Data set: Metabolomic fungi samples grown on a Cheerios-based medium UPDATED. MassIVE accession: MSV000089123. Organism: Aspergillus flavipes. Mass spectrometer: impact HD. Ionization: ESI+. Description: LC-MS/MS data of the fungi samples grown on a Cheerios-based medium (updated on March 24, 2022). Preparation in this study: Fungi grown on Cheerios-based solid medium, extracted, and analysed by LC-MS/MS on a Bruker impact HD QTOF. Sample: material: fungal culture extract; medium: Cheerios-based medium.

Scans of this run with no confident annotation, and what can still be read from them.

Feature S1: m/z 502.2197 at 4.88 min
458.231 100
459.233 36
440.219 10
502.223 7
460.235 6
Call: Likely formula C28H33NO6 ([M+Na]+, ion C28H33NNaO6+).

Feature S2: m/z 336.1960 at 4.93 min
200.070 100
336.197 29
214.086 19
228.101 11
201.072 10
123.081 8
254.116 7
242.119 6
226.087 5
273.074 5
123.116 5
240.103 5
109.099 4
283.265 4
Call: Candidate ion formulas, none certain: C22H26NO2+, score 0.21. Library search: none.

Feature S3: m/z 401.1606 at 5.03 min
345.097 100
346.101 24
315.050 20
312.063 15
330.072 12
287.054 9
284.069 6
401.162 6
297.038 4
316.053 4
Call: Neutral losses: C4H8 to 345.097. Candidate ion formulas, none certain: C23H21N4O3+, score 0.11. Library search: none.

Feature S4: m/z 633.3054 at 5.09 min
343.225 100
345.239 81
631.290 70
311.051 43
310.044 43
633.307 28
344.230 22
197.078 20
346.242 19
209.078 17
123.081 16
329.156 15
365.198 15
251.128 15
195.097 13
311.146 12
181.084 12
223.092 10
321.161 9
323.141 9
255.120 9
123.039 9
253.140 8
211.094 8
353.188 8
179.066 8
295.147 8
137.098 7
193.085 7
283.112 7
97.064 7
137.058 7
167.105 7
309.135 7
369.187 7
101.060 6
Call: Small ions: 101.060 C5H9O2+, 97.064 C6H9O+. No confident formula. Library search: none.

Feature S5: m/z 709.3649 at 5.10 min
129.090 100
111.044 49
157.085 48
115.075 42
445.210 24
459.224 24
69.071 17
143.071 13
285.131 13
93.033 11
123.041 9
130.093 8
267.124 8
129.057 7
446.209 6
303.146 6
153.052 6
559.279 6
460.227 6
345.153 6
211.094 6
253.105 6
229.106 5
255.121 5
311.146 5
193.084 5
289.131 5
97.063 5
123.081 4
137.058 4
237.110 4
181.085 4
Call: Ion formula probably C33H57O16+.
Peak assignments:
93.033 C6H5O+
111.044 C6H7O2+
115.075 C6H11O2+
129.090 C7H13O2+
157.085 C8H13O3+
181.085 C10H13O3+
229.106 C11H17O5+
255.121 C13H19O5+
345.153 C16H25O8+

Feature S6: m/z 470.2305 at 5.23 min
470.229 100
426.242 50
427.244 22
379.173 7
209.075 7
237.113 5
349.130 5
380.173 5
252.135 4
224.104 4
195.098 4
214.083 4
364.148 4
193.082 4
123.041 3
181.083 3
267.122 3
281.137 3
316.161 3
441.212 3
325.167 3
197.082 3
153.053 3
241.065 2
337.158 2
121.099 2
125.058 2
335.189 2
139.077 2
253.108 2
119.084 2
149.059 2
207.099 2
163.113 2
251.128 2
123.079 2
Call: Ion formula C28H33NNaO4+; adduct and structure open. This ion alone may not settle the call.

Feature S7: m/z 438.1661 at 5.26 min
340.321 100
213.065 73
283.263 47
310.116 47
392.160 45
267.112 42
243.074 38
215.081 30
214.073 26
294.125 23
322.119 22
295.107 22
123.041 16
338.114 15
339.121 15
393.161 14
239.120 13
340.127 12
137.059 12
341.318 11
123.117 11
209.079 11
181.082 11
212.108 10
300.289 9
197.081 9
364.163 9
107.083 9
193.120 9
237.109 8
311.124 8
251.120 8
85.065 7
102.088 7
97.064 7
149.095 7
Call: Neutral losses: CH2O2 to 392.160. Small ions: 97.064 C6H9O+, 85.065 C5H9O+. No confident formula. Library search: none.

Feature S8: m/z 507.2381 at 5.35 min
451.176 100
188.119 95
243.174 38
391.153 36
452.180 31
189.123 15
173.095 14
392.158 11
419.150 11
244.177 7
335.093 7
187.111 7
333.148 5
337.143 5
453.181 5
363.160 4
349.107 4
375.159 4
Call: Ion formula probably C30H35O7+.
Ranked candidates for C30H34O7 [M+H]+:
10% C=CC(C)(C)c1cc(CC2(C(=O)OC)OC(=O)C(OC)=C2c2ccc(O)cc2)cc(CC=C(C)C)c1O
5% Petalostemumol G, CC(C)=CCc1cc(O)c(O)c(CC=C(C)C)c1-c1oc2c(CC=C(C)C)c(O)cc(O)c2c(=O)c1O
85% none of these
Peak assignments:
173.095 C12H13O+
187.111 C13H15O+
188.119 C13H16O+•
243.174 C17H23O+
333.148 C22H21O3+
337.143 C21H21O4+
375.159 C24H23O4+
391.153 C24H23O5+

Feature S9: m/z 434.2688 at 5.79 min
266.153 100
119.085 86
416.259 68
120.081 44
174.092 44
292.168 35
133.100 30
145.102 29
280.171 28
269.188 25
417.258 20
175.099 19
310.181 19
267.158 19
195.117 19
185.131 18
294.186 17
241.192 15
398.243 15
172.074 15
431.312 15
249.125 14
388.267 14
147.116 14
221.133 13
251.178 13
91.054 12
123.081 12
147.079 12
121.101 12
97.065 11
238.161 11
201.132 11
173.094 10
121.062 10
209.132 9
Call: Ion formula probably C28H36NO3+.
Peak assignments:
91.054 C7H7+
97.065 C6H9O+
119.085 C9H11+
120.081 C8H10N+
121.101 C9H13+
133.100 C10H13+
147.079 C10H11O+
147.116 C11H15+
172.074 C11H10NO+
174.092 C11H12NO+
175.099 C11H13NO+•
195.117 C15H15+
209.132 C16H17+
266.153 C18H20NO+
269.188 C19H25O+
294.186 C20H24NO+

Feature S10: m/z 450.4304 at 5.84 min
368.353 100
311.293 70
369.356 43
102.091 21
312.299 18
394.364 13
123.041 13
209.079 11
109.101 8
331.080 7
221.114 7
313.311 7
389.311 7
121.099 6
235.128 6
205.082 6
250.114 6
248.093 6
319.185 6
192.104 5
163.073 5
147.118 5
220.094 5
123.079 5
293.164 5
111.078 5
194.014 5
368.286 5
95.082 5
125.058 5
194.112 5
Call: Small ions: 109.101 C8H13+, 102.091 C5H12NO+. No confident formula. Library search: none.
